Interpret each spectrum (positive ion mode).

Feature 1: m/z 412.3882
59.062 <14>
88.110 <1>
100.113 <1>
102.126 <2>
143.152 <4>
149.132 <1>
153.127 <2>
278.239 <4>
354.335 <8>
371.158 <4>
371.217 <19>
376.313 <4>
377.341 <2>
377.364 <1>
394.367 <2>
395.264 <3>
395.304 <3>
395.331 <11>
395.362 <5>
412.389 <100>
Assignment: Neutral losses: NH3 to 395.362. By mass alone: 149.132 C11H17+. Retention 153 s.

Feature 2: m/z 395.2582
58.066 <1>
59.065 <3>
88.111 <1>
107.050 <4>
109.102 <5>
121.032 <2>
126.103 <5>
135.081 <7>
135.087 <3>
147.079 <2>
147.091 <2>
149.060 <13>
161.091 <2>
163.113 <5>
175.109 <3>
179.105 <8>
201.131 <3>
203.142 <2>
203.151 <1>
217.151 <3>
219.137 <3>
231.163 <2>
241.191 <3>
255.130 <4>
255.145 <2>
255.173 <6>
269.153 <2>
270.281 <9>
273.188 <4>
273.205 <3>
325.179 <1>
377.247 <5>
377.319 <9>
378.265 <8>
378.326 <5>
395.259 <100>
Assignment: Ion formula probably C26H35O3+. Retention 156 s.

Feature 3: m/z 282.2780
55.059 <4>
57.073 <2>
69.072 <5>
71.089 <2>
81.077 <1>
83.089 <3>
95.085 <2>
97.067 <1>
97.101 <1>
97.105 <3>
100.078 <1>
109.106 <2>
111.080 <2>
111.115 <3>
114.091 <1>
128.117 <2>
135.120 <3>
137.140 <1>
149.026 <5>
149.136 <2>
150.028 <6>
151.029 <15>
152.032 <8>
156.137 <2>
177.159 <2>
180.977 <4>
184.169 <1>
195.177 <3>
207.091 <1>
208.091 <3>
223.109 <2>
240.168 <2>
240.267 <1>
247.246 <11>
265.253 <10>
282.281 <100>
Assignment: By mass alone: 111.080 C7H11O+, 97.101 C7H13+, 95.085 C7H11+. Retention 160 s.

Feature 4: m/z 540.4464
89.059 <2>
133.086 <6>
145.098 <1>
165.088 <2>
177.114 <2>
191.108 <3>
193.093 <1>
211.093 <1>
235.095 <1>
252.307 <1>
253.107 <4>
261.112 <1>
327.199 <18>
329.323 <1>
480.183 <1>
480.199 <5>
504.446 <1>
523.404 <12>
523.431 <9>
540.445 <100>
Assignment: Ion formula probably C28H62NO8+. This scan alone may not settle the call. Retention 146 s.

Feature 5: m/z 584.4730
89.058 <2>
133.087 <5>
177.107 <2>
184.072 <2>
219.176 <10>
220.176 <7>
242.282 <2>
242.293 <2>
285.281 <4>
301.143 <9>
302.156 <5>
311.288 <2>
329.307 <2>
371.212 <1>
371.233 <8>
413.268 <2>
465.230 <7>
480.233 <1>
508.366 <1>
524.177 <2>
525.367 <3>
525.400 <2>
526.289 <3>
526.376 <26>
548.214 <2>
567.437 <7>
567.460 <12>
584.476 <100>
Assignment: Ion formula probably C30H66NO9+. Retention 146 s.

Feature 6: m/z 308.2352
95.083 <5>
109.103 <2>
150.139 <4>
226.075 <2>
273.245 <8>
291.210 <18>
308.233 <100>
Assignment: Neutral losses: NH3 to 291.210. Ranked ion formulas (unconfirmed): C20H31NNa+ 0.14. Retention 157 s.

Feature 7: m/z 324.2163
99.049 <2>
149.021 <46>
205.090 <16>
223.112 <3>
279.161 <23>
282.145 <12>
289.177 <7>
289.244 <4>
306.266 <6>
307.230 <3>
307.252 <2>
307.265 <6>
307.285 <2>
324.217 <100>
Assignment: Ion formula C18H30NO4+; adduct and structure open. This scan alone may not settle the call. Retention 152 s.

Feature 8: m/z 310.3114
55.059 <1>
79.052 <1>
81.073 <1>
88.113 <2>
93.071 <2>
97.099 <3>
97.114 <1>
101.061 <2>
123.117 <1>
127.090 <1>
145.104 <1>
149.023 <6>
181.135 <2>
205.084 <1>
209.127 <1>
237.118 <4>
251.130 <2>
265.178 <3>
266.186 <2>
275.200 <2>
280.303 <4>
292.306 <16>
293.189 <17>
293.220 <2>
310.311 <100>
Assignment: Ion formula probably C20H40NO+. The call may need more than this one scan. Retention 160 s.

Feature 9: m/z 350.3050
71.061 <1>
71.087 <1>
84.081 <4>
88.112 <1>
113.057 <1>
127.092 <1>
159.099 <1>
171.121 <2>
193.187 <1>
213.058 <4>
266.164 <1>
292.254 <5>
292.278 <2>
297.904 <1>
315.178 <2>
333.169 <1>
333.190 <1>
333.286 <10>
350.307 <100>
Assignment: Ion formula probably C22H40NO2+. Retention 153 s.

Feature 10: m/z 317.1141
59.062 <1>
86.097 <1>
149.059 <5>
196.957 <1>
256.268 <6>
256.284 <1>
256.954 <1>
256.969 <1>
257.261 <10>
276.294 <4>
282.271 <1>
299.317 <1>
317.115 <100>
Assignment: Ion formula probably C19H18NaO3+. This ion alone may not settle the call. Retention 149 s.

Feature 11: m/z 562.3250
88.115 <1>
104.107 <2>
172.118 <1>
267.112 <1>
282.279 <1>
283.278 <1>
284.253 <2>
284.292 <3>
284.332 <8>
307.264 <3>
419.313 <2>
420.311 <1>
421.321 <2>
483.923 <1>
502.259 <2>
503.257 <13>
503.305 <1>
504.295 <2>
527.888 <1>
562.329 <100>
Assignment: Ion formula probably C26H54KNO7P+. This ion alone may not settle the call. Retention 149 s.

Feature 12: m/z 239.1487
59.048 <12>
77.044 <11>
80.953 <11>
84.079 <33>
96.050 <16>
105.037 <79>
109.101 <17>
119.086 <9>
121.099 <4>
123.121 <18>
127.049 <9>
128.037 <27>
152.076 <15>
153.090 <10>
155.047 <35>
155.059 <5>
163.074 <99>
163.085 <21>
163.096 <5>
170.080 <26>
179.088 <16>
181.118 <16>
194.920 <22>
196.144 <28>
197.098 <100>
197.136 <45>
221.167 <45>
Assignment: Neutral losses: HNCO to 196.144. By mass alone: 119.086 C9H11+. Retention 155 s.

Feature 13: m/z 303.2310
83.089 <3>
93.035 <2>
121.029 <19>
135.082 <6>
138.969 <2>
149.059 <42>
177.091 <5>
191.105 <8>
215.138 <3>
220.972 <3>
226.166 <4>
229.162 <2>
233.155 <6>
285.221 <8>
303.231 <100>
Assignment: Ion formula probably C20H31O2+. This scan alone may not settle the call. Retention 157 s.

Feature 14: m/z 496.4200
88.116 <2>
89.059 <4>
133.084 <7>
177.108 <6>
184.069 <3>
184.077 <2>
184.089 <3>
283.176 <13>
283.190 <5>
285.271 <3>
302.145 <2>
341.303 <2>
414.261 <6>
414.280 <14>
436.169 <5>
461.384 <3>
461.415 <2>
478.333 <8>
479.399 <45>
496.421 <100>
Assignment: Ion formula C26H58NO7+; adduct and structure open. This scan alone may not settle the call. Retention 153 s.

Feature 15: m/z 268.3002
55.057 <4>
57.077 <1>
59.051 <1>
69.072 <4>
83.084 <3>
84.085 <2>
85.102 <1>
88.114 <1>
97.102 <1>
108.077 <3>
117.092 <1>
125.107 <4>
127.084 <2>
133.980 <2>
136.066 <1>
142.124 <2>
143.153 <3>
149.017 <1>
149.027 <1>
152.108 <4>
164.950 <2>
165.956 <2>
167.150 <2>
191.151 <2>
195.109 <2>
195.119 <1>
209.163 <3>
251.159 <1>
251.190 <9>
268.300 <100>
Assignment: Ion formula probably C18H38N+. This scan alone may not settle the call. Retention 157 s.

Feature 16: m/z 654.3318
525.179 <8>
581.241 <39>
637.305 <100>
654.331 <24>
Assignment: Tentatively CC(C)(C)c1ccc(OP2(=O)OCC3(CO2)COP(=O)(Oc2ccc(C(C)(C)C)cc2C(C)(C)C)OC3)c(C(C)(C)C)c1 (C33H50O8P2, [M+NH4]+). Retention 154 s.
Peak assignments: m/z 654.331 C33H54NO8P2+ (precursor); m/z 637.305 C33H51O8P2+; m/z 581.241 C29H43O8P2+; m/z 525.179 C25H35O8P2+
Chance of each structure for C33H50O8P2 [M+NH4]+: 63% CC(C)(C)c1ccc(OP2(=O)OCC3(CO2)COP(=O)(Oc2ccc(C(C)(C)C)cc2C(C)(C)C)OC3)c(C(C)(C)C)c1; 37% other

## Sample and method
Sample origin: Mus musculus
Study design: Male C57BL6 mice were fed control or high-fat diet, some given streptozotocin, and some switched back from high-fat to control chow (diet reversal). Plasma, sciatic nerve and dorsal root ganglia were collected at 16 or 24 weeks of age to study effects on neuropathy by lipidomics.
Sample: time: 16 weeks of age; treatment: control diet; strain: C57BL/6; material: dorsal root ganglia
Title: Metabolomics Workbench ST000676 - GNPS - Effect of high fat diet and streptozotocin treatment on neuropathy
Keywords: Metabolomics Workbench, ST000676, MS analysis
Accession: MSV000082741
